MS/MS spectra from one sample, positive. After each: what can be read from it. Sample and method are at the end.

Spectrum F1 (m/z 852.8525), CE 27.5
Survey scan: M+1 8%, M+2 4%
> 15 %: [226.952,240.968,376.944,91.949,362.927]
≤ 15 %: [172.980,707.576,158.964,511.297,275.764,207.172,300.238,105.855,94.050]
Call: Reads as salt cluster ion (C13H14O24Na13+). Confidence 0.80. It comes off at 36.7 min.

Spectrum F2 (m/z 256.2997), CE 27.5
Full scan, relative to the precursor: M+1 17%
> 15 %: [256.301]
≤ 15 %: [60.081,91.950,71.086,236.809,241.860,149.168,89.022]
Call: The ion is C17H38N+. It comes off at 30.9 min.

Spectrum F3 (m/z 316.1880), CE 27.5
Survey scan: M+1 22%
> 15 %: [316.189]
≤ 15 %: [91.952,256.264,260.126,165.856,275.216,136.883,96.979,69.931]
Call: Ion formula probably C17H27NNaO3+. This scan alone may not settle the call. It comes off at 36.3 min.

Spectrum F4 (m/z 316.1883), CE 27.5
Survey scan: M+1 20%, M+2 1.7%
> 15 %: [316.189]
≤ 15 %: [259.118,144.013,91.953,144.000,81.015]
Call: Ion formula probably C17H27NNaO3+. It comes off at 29.8 min.

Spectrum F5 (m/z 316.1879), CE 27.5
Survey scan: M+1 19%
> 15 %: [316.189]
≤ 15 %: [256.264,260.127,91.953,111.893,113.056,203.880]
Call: Ion formula probably C17H27NNaO3+. This scan alone may not settle the call. It comes off at 35.9 min.

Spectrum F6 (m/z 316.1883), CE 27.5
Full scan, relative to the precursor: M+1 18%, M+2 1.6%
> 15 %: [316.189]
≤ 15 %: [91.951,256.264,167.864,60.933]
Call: Ion formula probably C17H27NNaO3+. This scan alone may not settle the call. It comes off at 30.6 min.

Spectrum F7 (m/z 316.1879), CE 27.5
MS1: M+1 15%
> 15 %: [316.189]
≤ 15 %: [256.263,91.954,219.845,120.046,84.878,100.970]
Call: Ion formula probably C17H27NNaO3+. This scan alone may not settle the call. It comes off at 35.5 min.

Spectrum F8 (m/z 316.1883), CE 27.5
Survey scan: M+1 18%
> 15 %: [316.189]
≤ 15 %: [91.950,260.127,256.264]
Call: Ion formula probably C17H27NNaO3+. This scan alone may not settle the call. It comes off at 30.2 min.

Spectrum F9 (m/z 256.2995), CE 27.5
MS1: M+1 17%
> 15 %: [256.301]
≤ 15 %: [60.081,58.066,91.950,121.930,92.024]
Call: The ion is C17H38N+. It comes off at 33.5 min.

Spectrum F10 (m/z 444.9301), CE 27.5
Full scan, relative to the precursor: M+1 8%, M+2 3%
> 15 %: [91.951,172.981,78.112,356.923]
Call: Likely inorganic or metal-containing ion. Confidence 0.65. It comes off at 27.4 min.

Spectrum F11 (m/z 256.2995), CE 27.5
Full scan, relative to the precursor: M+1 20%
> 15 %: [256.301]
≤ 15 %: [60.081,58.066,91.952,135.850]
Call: [M]+ of C17H38N; a weak lead is Trimethyltetradecylammonium, CCCCCCCCCCCCCC[N+](C)(C)C or something close to it. Likely class: Organonitrogen compounds. Confidence 0.61. It comes off at 32.3 min.
Chance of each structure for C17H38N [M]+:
  Trimethyltetradecylammonium, CCCCCCCCCCCCCC[N+](C)(C)C 0.48
  none of these 0.52
Assigned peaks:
  256.301 = precursor
  60.081 = C3H10N+
  58.066 = C3H8N+

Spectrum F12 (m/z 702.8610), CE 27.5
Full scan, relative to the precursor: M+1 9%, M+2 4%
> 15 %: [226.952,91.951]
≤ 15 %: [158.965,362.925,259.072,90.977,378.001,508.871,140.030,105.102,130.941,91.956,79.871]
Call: Reads as salt cluster ion (C7H8O15F9P2Na6+). Confidence 0.77. It comes off at 36.7 min.

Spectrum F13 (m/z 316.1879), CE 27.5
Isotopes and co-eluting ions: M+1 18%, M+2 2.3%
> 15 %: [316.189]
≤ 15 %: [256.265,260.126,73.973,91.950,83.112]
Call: Ion formula probably C17H27NNaO3+. This scan alone may not settle the call. It comes off at 34.4 min.

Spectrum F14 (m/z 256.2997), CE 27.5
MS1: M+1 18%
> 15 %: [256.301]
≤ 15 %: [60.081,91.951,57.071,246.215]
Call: [M]+ of C17H38N; a weak lead is Trimethyltetradecylammonium, CCCCCCCCCCCCCC[N+](C)(C)C or something close to it. Confidence 0.69. It comes off at 30.4 min.
Chance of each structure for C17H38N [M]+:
  Trimethyltetradecylammonium, CCCCCCCCCCCCCC[N+](C)(C)C 0.38
  none of these 0.62
Assigned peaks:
  256.301 = precursor
  60.081 = C3H10N+
  57.071 = C4H9+

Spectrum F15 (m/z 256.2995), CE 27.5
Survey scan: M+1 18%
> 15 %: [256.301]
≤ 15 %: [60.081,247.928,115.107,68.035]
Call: The ion is C17H38N+. It comes off at 36.1 min.

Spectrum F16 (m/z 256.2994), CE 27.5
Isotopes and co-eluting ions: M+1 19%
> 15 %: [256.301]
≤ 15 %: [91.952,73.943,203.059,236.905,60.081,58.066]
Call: Ion formula probably C17H38N+. It comes off at 33.9 min.

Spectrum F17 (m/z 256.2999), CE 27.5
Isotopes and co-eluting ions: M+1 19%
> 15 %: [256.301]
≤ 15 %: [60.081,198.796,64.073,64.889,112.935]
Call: The ion is C17H38N+. It comes off at 28.3 min.

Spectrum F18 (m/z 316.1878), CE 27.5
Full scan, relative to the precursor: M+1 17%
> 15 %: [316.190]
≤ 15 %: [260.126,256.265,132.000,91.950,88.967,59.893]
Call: Ion formula probably C17H27NNaO3+. This scan alone may not settle the call. It comes off at 34.7 min.

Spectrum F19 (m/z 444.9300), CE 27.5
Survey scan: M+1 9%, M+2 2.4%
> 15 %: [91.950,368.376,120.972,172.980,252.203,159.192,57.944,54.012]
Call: Likely inorganic or metal-containing ion. This scan alone may not settle the call. Confidence 0.78. It comes off at 27.9 min.

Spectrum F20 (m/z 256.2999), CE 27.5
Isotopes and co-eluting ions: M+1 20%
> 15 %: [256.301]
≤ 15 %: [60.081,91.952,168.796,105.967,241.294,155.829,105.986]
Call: Ion formula probably C17H38N+. It comes off at 29.1 min.

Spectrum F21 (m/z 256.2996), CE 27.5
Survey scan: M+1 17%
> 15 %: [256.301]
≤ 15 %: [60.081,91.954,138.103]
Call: The ion is C17H38N+. It comes off at 33.1 min.

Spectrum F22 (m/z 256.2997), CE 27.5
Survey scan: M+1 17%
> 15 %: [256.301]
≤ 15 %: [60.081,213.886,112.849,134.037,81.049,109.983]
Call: The ion is C17H38N+. It comes off at 29.9 min.

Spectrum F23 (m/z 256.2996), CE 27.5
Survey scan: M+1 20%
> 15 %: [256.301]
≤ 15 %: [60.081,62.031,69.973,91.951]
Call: The ion is C17H38N+. It comes off at 31.5 min.

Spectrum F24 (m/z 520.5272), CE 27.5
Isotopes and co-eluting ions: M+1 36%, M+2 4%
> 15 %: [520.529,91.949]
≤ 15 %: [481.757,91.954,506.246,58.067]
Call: Likely inorganic or metal-containing ion. Confidence 0.65. It comes off at 36.2 min.

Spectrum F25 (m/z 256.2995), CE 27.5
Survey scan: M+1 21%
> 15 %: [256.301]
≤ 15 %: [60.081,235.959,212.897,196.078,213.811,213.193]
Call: Ion formula probably C17H38N+. It comes off at 32.7 min.

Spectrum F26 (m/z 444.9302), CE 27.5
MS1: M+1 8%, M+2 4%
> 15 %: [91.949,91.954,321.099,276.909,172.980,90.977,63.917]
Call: Likely inorganic or metal-containing ion. Confidence 0.80. It comes off at 28.5 min.

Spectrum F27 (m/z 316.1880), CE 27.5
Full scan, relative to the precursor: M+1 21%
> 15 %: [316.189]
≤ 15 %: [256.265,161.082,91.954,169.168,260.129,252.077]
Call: Ion formula probably C17H27NNaO3+. This scan alone may not settle the call. It comes off at 36.6 min.

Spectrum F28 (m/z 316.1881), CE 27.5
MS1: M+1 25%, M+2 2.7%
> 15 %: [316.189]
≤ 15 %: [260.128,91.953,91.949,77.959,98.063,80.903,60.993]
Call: Ion formula probably C17H27NNaO3+. This scan alone may not settle the call. It comes off at 32.8 min.

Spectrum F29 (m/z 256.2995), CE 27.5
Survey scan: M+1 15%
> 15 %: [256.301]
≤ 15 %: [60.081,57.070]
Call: Likely Trimethyltetradecylammonium, CCCCCCCCCCCCCC[N+](C)(C)C or a close isomer (C17H38N, [M]+). Likely class: Organonitrogen compounds. Confidence 0.79. It comes off at 36.7 min.
Chance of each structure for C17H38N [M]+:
  Trimethyltetradecylammonium, CCCCCCCCCCCCCC[N+](C)(C)C 0.47
  none of these 0.53
Assigned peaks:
  256.301 = precursor
  60.081 = C3H10N+
  57.070 = C4H9+

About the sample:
Mass spectrometer: Thermo Q Exactive Orbitrap
Run type: pooled QC
Sample: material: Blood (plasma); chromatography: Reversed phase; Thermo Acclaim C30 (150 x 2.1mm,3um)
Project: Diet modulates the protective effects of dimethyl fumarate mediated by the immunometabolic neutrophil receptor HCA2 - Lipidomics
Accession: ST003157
